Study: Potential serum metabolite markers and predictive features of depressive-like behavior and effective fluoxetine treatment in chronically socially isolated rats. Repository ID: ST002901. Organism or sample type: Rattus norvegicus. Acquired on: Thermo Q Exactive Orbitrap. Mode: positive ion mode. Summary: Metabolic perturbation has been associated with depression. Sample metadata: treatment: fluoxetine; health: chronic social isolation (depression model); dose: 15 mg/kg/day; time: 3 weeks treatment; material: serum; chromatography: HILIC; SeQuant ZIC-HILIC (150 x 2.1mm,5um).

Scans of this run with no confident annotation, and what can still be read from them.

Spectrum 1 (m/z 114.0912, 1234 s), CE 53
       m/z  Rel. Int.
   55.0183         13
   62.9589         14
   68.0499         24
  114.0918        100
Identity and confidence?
C6H12NO+; most likely C6H11NO as [M+H]+. No structure assigned. The spectrum may be mixed.
Candidates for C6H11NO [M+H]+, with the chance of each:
  (NE)-N-[(E)-hex-4-en-3-ylidene]hydroxylamine, CC=CC(CC)=NO 0.08
  CC(O)C1CCC=N1 (in silico) 0.06
  not listed 0.86
Annotated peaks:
  m/z 114.0918 C6H12NO+ (precursor)
  m/z 68.0499 C4H6N+ (loss of C2H6O)
  m/z 55.0183 C3H3O+ (loss of C3H9N)

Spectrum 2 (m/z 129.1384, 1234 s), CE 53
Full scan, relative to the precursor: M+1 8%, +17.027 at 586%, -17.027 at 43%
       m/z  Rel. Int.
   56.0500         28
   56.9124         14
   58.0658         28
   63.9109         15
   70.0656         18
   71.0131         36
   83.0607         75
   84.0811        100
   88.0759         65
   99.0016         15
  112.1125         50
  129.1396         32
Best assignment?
C7H17N2+; most likely C7H16N2 as [M+H]+. No structure assigned.
Annotated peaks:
  m/z 129.1396 C7H17N2+ (precursor)
  m/z 112.1125 C7H14N+ (loss of NH3)
  m/z 84.0811 C5H10N+ (loss of C2H7N)
  m/z 70.0656 C4H8N+ (loss of C3H9N)
  m/z 58.0658 C3H8N+ (loss of C4H9N)
  m/z 56.0500 C3H6N+ (loss of C4H11N)

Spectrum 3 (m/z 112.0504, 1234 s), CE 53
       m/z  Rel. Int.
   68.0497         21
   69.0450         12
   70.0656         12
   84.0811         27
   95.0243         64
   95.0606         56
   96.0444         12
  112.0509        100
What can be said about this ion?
[M+H]+ of C4H5N3O, probably Cytosine, N=c1ccnc(O)[nH]1. The spectrum may be mixed.
